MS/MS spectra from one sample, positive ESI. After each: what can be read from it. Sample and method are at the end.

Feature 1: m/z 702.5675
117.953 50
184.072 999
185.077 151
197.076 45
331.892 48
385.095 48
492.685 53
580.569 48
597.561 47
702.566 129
A weak lead: SM 34:2;O2, C39H77N2O6P, [M+H]+. What was isolated is the M+1 isotope of that ion. Estimated probability 0.50. It comes off at 5.2 min.

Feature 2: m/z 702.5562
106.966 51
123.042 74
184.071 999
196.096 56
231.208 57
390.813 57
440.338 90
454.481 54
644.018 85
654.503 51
A weak lead: SM 34:2;O2, C39H77N2O6P, [M+H]+. What was isolated is the M+1 isotope of that ion. Estimated probability 0.67. It comes off at 5.2 min.

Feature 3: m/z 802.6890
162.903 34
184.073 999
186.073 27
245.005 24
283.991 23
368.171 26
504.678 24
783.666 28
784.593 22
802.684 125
Tentative composition C46H94N2O6P+. What was isolated is the M+1 isotope of that ion. Estimated probability 0.59. It comes off at 5.2 min.

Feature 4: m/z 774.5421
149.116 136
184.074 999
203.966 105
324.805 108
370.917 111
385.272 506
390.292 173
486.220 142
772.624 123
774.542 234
Tentative composition C45H77NO7P+. Class: Glycerophospholipids. Estimated probability 0.75. It comes off at 5.5 min.
Fragment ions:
  774.542 = C45H77NO7P+ precursor
  203.966 = C5H3NO6P+
  149.116 = C7H17O3+

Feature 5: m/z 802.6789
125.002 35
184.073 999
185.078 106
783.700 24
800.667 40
A weak lead: SM 40:2;O2, C45H89N2O6P, [M+NH4]+. This ion alone may not settle the call. Estimated probability 0.51. It comes off at 5.6 min.

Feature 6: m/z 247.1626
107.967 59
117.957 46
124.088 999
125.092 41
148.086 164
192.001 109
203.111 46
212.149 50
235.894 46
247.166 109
Possibly a dimer of the ion at 124.088. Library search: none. Candidate ion formulas, none certain: C11H23N2O4+ 0.12. It comes off at 5.7 min.

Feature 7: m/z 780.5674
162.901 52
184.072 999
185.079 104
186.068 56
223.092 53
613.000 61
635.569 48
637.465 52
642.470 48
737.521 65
Tentative composition C43H84KNO6P+. This ion alone may not settle the call. Estimated probability 0.77. It comes off at 5.8 min.
Fragment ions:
  737.521 = C41H79KO6P+ loss of C2H5N

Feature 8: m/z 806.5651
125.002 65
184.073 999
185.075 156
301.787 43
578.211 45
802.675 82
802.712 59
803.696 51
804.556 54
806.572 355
C46H81NO8P+; most likely C46H80NO8P as [M+H]+. No structure assigned. Class: Glycerophospholipids. Estimated probability 0.97. It comes off at 5.8 min.

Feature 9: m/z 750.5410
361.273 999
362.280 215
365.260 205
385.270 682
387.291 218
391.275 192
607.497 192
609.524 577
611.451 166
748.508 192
Tentative composition C43H77NO7P+. Class: Glycerophospholipids. Estimated probability 0.75. It comes off at 5.8 min.
Fragment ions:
  609.524 = C41H69O3+
  361.273 = C23H37O3+

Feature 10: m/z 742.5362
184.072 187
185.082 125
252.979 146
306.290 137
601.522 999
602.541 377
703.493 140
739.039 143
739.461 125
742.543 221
Tentative composition C41H77NO8P+. Class: Glycerophospholipids. Estimated probability 0.75. It comes off at 5.9 min.
Fragment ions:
  742.543 = C41H77NO8P+ precursor
  601.522 = C39H69O4+
  184.072 = C5H15NO4P+

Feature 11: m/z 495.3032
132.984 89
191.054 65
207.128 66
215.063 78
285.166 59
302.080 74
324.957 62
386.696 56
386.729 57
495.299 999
Ion formula C29H45NaO3P+; adduct and structure open. This ion alone may not settle the call. It comes off at 5.9 min.

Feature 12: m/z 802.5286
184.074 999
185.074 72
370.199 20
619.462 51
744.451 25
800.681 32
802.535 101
Tentative composition C46H77NO8P+. This scan alone may not settle the call. Estimated probability 0.71. It comes off at 6.0 min.

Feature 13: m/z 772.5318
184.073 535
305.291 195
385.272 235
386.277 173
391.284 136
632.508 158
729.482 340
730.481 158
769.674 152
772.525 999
Tentative composition C43H76NNaO7P+. This ion alone may not settle the call. It comes off at 6.0 min.

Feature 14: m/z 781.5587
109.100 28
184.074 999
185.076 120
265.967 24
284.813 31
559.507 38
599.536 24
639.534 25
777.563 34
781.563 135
A weak lead: PC 36:5, C44H78NO8P, [M+H]+. What was isolated is the M+1 isotope of that ion. Estimated probability 0.63. It comes off at 6.0 min.

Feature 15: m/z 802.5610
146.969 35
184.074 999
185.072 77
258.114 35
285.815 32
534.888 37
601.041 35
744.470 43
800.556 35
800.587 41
Tentative composition C43H81NO10P+. Class: Glycerophospholipids. Estimated probability 0.58. It comes off at 6.1 min.
Fragment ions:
  744.470 = C39H71NO10P+ loss of C4H10

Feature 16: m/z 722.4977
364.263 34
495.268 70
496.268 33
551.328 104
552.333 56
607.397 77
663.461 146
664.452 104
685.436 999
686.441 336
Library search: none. Candidate ion formulas, none certain: C37H73NO10P+ 0.10. It comes off at 6.3 min.

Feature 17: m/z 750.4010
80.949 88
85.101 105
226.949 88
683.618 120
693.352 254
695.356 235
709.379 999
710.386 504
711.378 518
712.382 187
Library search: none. Candidate ion formulas, none certain: C37H61NNaO13+ 0.09. By mass alone: 85.101 C6H13+. It comes off at 7.4 min.

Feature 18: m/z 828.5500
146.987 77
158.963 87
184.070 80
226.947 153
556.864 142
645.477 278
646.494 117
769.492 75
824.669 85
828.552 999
A weak lead: PC 38:6, C46H80NO8P, [M+Na]+. It comes off at 7.5 min.

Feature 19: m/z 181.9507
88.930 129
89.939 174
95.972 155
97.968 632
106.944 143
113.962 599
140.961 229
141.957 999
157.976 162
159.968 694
Reads as inorganic or metal-containing ion. Estimated probability 0.80. It comes off at 7.6 min.

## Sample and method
MS platform: maXis
Study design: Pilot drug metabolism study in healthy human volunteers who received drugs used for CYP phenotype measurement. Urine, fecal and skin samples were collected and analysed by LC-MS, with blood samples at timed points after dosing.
Sample: run type: blank
Dataset: DrugMetabolism
Keywords: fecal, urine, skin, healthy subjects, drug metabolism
